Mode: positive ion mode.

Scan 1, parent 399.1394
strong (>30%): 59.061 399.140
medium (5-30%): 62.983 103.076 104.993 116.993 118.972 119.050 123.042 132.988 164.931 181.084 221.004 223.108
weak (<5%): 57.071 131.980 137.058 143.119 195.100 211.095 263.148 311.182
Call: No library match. No confident formula. Losses from the precursor: C6H8O6 to 223.108. By mass alone: 103.076 C5H11O2+. Elutes at 0.8 min.

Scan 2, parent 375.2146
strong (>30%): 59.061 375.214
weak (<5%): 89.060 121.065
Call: Ion formula probably C20H32NaO5+. A better scan would help confirm this. Elutes at 0.8 min.

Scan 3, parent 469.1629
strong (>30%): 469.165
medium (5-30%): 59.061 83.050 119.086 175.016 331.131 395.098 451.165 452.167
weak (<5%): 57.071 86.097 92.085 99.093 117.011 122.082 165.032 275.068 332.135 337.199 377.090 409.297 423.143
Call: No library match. No confident formula. By mass alone: 122.082 C4H12NO3+, 119.086 C9H11+, 99.093 C5H11N2+, 86.097 C5H12N+, 83.050 C5H7O+. Commonly read as 86.097 (leucine or isoleucine immonium), though other structures fit. Elutes at 0.8 min.

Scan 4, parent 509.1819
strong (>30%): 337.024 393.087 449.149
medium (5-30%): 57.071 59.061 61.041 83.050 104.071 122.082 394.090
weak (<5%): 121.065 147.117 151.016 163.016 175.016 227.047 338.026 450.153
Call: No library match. No confident formula. By mass alone: 122.082 C4H12NO3+, 104.071 C4H10NO2+, 83.050 C5H7O+. Elutes at 0.8 min.

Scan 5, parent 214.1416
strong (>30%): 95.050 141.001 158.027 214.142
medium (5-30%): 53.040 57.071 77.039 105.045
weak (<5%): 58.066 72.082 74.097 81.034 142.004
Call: Ion formula C9H21NNaO3+; adduct and structure open. Another ion of the same compound would help confirm this. Elutes at 0.9 min.

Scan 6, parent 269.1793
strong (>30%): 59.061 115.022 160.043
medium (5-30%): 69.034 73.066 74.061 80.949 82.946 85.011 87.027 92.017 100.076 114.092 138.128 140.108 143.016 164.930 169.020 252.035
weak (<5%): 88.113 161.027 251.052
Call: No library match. No confident formula. By mass alone: 138.128 C9H16N+. Elutes at 0.9 min.

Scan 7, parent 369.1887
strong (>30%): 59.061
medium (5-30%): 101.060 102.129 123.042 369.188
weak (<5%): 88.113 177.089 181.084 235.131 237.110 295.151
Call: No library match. No confident formula. By mass alone: 102.129 C6H16N+, 101.060 C5H9O2+. Elutes at 0.9 min.

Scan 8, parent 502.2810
strong (>30%): 58.066 [C3H8N+] 88.113 [C5H14N+] 116.107 [C6H14NO+]
weak (<5%): 59.061 72.082 89.108 89.116 99.081 117.111 119.086
Call: Ion formula probably C28H40NO7+. Another ion of the same compound would help confirm this. Elutes at 0.9 min.

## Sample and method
Organism: Homo sapiens
Material: plasma
Extract: chloroform/methanol (2:1)
Method: positive mode (ESI+)
Title: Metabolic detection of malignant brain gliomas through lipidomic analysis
